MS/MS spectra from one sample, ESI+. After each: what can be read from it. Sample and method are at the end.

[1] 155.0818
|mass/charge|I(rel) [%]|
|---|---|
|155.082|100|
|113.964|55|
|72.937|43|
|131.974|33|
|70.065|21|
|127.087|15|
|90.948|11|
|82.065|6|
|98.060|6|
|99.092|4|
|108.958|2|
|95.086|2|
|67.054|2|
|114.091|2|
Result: The ion is C7H11N2O2+. Some main peaks are unassigned, so the spectrum may be mixed. Retention time: 6.9 min.

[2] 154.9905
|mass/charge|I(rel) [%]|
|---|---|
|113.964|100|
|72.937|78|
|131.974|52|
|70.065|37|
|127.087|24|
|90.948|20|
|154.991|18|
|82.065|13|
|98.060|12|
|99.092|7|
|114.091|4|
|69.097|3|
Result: Likely iron adduct ion: FeC4H7N2O+. (p = 0.95). Retention time: 6.7 min.

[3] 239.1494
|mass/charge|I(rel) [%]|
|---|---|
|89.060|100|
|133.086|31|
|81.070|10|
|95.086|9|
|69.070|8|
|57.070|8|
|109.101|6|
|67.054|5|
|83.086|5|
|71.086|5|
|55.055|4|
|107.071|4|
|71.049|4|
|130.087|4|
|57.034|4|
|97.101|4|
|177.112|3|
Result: [M+H]+ of C10H22O6, probably pentaethylene glycol, OCCOCCOCCOCCOCCO. Class: Organooxygen compounds. (p = 0.85). Retention time: 6.9 min.
Possible structures for C10H22O6 [M+H]+ (probability): pentaethylene glycol, OCCOCCOCCOCCOCCO 0.85 | not listed 0.15
Peak assignments: 55.055 = C4H7+ | 57.070 = C4H9+ | 67.054 = C5H7+ | 69.070 = C5H9+ | 71.049 = C4H7O+ | 71.086 = C5H11+ | 81.070 = C6H9+ | 83.086 = C6H11+ | 89.060 = C4H9O2+ from *CCOCCO | 95.086 = C7H11+ | 107.071 = C4H11O3+ from *OCCOCCO | 109.101 = C8H13+ | 133.086 = C6H13O3+ from *CCOCCOCCO

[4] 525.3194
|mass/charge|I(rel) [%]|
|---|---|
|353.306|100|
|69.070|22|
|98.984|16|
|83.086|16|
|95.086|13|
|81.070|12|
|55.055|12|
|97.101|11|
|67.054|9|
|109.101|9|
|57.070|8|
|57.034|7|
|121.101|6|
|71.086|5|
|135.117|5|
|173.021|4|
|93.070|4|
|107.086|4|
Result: Tentatively the lipid LPG 19:1 (C25H49O9P, [M+H]+). (p = 0.59). Retention time: 6.8 min.
Peak assignments: 55.055 = C4H7+ | 57.034 = C3H5O+ | 57.070 = C4H9+ | 67.054 = C5H7+ | 69.070 = C5H9+ | 71.086 = C5H11+ | 81.070 = C6H9+ | 83.086 = C6H11+ | 93.070 = C7H9+ | 95.086 = C7H11+ | 97.101 = C7H13+ | 98.984 = H4O4P+ | 109.101 = C8H13+ | 135.117 = C10H15+ | 173.021 = C3H10O6P+ | 353.306 = C22H41O3+

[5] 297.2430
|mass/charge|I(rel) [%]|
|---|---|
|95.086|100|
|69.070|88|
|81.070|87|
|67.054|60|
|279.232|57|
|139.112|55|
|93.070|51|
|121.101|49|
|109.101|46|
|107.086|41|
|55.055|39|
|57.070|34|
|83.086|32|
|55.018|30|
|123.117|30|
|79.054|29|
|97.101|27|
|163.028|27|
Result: Probably FA 18:2;O, C18H32O3, as [M+H]+. (p = 0.86). Retention time: 6.6 min.
Peak assignments: 55.018 = C3H3O+ | 55.055 = C4H7+ | 57.070 = C4H9+ | 67.054 = C5H7+ | 69.070 = C5H9+ | 79.054 = C6H7+ | 81.070 = C6H9+ | 83.086 = C6H11+ | 93.070 = C7H9+ | 95.086 = C7H11+ | 97.101 = C7H13+ | 107.086 = C8H11+ | 109.101 = C8H13+ | 123.117 = C9H15+ | 139.112 = C9H15O+ | 279.232 = C18H31O2+

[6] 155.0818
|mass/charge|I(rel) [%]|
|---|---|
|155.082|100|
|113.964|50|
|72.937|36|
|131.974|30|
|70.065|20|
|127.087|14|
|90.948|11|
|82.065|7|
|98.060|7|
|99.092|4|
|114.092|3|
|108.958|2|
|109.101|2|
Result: The ion is C7H11N2O2+. Retention time: 6.8 min.

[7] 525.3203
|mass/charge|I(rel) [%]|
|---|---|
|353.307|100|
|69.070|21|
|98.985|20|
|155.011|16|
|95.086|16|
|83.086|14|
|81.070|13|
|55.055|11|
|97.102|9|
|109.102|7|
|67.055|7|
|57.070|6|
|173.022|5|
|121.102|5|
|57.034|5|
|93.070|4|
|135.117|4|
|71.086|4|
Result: Tentatively the lipid LPG 19:1 (C25H49O9P, [M+H]+). (p = 0.60). Retention time: 7.0 min.
Peak assignments: 55.055 = C4H7+ | 57.034 = C3H5O+ | 57.070 = C4H9+ | 67.055 = C5H7+ | 69.070 = C5H9+ | 81.070 = C6H9+ | 83.086 = C6H11+ | 93.070 = C7H9+ | 95.086 = C7H11+ | 97.102 = C7H13+ | 98.985 = H4O4P+ | 109.102 = C8H13+ | 135.117 = C10H15+ | 155.011 = C3H8O5P+ | 173.022 = C3H10O6P+ | 353.307 = C22H41O3+

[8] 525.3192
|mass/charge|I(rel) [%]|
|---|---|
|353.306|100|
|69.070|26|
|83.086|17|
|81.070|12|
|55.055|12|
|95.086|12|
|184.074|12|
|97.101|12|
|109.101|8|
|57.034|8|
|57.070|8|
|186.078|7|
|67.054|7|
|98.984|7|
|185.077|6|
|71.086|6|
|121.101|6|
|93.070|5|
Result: Tentatively the lipid LPG 19:1 (C25H49O9P, [M+H]+). (p = 0.65). Retention time: 6.7 min.
Peak assignments: 55.055 = C4H7+ | 57.034 = C3H5O+ | 57.070 = C4H9+ | 67.054 = C5H7+ | 69.070 = C5H9+ | 71.086 = C5H11+ | 81.070 = C6H9+ | 83.086 = C6H11+ | 93.070 = C7H9+ | 95.086 = C7H11+ | 97.101 = C7H13+ | 98.984 = H4O4P+ | 109.101 = C8H13+ | 184.074 = C9H12O4+• | 353.306 = C22H41O3+

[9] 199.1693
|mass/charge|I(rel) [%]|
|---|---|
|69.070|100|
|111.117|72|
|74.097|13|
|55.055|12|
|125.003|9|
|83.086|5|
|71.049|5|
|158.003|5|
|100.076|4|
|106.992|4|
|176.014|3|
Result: Likely formula C12H22O2 ([M+H]+, ion C12H23O2+). (p = 0.88). Retention time: 6.6 min.
Peak assignments: 55.055 = C4H7+ | 69.070 = C5H9+ | 71.049 = C4H7O+ | 83.086 = C6H11+ | 111.117 = C8H15+

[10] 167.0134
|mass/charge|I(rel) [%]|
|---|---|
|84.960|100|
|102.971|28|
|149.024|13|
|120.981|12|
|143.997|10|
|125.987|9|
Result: Likely inorganic or metal-containing ion. (p = 0.80). Retention time: 7.0 min.

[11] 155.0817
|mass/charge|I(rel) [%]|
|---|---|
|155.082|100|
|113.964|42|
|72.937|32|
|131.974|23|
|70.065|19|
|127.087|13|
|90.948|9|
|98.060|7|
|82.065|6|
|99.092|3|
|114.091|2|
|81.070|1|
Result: The ion is C7H11N2O2+. Retention time: 6.7 min.

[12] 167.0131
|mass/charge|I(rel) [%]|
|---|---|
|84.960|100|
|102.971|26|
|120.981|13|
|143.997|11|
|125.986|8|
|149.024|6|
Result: Likely inorganic or metal-containing ion. (p = 0.80). Retention time: 6.9 min.

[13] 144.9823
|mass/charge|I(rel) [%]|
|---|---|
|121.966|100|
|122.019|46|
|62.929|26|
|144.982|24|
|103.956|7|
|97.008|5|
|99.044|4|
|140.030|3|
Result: Likely inorganic or metal-containing ion. A better scan would help confirm this. (p = 0.78). Retention time: 6.5 min.

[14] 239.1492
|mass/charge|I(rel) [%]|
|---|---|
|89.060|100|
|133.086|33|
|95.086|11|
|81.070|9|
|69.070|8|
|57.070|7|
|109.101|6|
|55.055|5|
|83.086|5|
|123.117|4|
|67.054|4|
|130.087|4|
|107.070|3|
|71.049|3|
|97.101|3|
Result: [M+H]+ of C10H22O6, probably pentaethylene glycol, OCCOCCOCCOCCOCCO. Class: Organooxygen compounds. (p = 0.85). Retention time: 6.6 min.
Possible structures for C10H22O6 [M+H]+ (probability): pentaethylene glycol, OCCOCCOCCOCCOCCO 0.85 | not listed 0.15
Peak assignments: 55.055 = C4H7+ | 57.070 = C4H9+ | 67.054 = C5H7+ | 69.070 = C5H9+ | 81.070 = C6H9+ | 83.086 = C6H11+ | 89.060 = C4H9O2+ from *CCOCCO | 95.086 = C7H11+ | 109.101 = C8H13+ | 123.117 = C9H15+ | 133.086 = C6H13O3+ from *CCOCCOCCO

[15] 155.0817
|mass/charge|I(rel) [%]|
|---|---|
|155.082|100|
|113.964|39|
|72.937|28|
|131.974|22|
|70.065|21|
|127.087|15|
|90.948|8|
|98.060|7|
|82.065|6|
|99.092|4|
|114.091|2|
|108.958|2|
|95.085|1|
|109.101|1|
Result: The ion is C7H11N2O2+. Retention time: 6.6 min.

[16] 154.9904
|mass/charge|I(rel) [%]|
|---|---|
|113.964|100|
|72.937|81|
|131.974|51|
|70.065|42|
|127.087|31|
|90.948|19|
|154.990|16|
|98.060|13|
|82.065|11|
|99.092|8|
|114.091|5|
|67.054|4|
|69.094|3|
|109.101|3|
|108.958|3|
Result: Likely iron adduct ion: FeC4H7N2O+. (p = 0.95). Retention time: 6.5 min.

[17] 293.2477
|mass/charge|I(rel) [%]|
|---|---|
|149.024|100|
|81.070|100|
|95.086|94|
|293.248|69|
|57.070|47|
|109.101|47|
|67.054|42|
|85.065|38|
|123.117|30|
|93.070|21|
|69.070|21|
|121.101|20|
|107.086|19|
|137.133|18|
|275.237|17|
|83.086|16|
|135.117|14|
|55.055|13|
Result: The ion is C19H33O2+. (p = 1.00). Retention time: 6.6 min.
Peak assignments: 55.055 = C4H7+ | 57.070 = C4H9+ | 67.054 = C5H7+ | 69.070 = C5H9+ | 81.070 = C6H9+ | 83.086 = C6H11+ | 85.065 = C5H9O+ | 93.070 = C7H9+ | 95.086 = C7H11+ | 107.086 = C8H11+ | 109.101 = C8H13+ | 123.117 = C9H15+ | 135.117 = C10H15+ | 137.133 = C10H17+ | 275.237 = C19H31O+ | 293.248 = C19H33O2+ precursor

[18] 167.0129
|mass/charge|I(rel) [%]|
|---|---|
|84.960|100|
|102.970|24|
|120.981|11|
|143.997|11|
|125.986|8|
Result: Likely inorganic or metal-containing ion. (p = 0.80). Retention time: 6.7 min.

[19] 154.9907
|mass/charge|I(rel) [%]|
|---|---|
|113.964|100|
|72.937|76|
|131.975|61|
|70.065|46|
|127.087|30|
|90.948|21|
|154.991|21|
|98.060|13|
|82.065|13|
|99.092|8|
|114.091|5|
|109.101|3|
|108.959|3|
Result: Likely iron adduct ion: FeC4H7N2O+. (p = 0.95). Retention time: 6.9 min.

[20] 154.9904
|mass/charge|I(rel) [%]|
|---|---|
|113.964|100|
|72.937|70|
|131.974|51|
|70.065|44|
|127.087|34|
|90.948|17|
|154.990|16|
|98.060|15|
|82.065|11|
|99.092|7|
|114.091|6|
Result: Likely iron adduct ion: FeC4H7N2O+. (p = 0.95). Retention time: 6.6 min.

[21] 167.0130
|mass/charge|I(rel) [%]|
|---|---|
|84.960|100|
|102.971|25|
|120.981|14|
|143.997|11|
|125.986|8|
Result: Likely inorganic or metal-containing ion. (p = 0.80). Retention time: 6.8 min.

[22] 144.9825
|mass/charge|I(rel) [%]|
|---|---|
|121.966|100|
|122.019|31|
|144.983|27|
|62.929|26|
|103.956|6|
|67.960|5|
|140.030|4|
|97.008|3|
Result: Likely inorganic or metal-containing ion. (p = 0.80). Retention time: 6.9 min.

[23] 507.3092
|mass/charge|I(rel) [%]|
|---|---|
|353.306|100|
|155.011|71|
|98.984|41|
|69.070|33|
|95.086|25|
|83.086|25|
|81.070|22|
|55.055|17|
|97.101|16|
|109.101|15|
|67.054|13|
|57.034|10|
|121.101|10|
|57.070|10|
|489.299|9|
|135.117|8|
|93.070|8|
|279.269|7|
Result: Ion formula probably C30H44NaO5+. Another ion of the same compound would help confirm this. (p = 0.67). Retention time: 6.9 min.
Peak assignments: 55.055 = C4H7+ | 57.034 = C3H5O+ | 57.070 = C4H9+ | 67.054 = C5H7+ | 69.070 = C5H9+ | 81.070 = C6H9+ | 83.086 = C6H11+ | 93.070 = C7H9+ | 95.086 = C7H11+ | 97.101 = C7H13+ | 109.101 = C8H13+ | 135.117 = C10H15+ | 279.269 = C19H35O+ | 353.306 = C22H41O3+ | 489.299 = C30H42NaO4+

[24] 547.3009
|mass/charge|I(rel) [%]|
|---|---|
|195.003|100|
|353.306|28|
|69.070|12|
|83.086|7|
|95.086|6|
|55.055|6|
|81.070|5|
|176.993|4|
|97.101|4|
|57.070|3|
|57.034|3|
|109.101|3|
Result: Tentatively the lipid LPG 19:1 (C25H49O9P, [M+Na]+). (p = 0.55). Retention time: 6.7 min.
Peak assignments: 55.055 = C4H7+ | 69.070 = C5H9+ | 81.070 = C6H9+ | 83.086 = C6H11+ | 95.086 = C7H11+ | 195.003 = C3H9NaO6P+ | 353.306 = C22H41O3+

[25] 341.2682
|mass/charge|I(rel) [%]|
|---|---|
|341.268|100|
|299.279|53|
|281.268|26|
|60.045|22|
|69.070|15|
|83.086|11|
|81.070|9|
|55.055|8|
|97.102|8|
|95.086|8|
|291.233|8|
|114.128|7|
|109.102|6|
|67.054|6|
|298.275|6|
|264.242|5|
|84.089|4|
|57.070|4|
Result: The ion is C20H37O4+. A better scan would help confirm this. Retention time: 6.8 min.

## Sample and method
Source given for the study: community of bacterial strains
Acquired on: Q Exactive Plus
Study design: Bacterial strains were isolated from the Neptune's Cup sponge Cliona patera, grown in marine broth and extracted with ethyl acetate. Extracts of quorum sensing inhibitory strains were profiled by LC-MS/MS molecular networking to compare their chemistry.
This injection: setting: sponge outer cup; medium: marine broth; method: Q Exactive Plus, C18, positive mode; extract: ethyl acetate; material: bacterial culture ethyl acetate extract
Title: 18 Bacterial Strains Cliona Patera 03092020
